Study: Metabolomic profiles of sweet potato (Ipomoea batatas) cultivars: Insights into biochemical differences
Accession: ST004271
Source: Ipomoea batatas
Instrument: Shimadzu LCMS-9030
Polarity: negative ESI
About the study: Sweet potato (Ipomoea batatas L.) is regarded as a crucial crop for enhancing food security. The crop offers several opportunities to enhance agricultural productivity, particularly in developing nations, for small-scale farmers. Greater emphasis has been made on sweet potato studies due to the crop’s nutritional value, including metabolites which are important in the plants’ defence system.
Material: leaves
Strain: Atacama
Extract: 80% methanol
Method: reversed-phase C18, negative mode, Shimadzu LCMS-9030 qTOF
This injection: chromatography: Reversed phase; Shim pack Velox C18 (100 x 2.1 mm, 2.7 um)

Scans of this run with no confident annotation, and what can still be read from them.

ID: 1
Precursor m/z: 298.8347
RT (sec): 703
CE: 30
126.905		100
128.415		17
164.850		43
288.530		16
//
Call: Reads as inorganic or metal-containing ion. This scan alone may not settle the call.

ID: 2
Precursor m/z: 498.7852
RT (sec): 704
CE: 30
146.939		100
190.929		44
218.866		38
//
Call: Reads as inorganic or metal-containing ion.

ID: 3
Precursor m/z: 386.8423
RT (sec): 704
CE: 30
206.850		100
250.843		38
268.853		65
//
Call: Reads as inorganic or metal-containing ion.

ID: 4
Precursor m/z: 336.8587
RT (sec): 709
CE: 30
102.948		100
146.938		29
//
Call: Reads as inorganic or metal-containing ion.

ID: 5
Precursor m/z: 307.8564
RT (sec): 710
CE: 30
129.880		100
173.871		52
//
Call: Reads as inorganic or metal-containing ion. This scan alone may not settle the call.

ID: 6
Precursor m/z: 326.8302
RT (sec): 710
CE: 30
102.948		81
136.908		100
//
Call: Reads as inorganic or metal-containing ion. This scan alone may not settle the call.

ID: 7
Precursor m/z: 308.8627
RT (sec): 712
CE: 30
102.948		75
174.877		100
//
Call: Reads as inorganic or metal-containing ion. This scan alone may not settle the call.

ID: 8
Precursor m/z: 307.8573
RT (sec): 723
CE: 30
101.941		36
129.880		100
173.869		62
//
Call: Reads as inorganic or metal-containing ion. This scan alone may not settle the call.
